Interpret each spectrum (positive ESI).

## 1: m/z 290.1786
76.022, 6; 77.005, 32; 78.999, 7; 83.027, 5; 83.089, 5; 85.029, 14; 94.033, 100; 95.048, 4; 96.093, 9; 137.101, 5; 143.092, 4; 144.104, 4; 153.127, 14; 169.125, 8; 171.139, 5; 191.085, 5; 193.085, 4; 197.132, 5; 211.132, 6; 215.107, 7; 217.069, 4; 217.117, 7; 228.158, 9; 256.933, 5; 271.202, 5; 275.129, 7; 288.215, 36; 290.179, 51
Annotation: Low-mass fragments fit 171.139 C10H19O2+, 85.029 C4H5O2+. No formula scored well. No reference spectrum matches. RT 309 s.

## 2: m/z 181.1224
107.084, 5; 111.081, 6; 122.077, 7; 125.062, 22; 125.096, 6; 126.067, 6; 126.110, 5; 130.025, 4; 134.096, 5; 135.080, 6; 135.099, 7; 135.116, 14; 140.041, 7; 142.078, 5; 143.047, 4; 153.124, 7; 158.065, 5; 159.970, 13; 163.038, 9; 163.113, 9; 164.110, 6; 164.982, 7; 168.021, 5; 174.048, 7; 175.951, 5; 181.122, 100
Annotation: C11H17O2+; most likely C11H16O2 as [M+H]+. No structure assigned. RT 309 s.

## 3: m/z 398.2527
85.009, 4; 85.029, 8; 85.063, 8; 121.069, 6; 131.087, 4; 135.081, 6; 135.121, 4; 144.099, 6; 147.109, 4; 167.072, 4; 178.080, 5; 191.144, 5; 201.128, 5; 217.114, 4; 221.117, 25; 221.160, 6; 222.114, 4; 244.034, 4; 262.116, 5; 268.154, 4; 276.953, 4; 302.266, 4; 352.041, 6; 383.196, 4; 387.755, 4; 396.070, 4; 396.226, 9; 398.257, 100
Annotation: Low-mass fragments fit 85.029 C4H5O2+. No formula scored well. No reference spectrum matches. RT 309 s.

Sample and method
Organism or sample type: Mus musculus
Acquired on: Bruker impact HD (Q-TOF)
Preparation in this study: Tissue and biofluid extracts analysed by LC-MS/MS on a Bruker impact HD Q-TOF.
Run details: material: urine; time: embryonic day 17.5; treatment: poly(I:C) (maternal immune stimulation)
Dataset: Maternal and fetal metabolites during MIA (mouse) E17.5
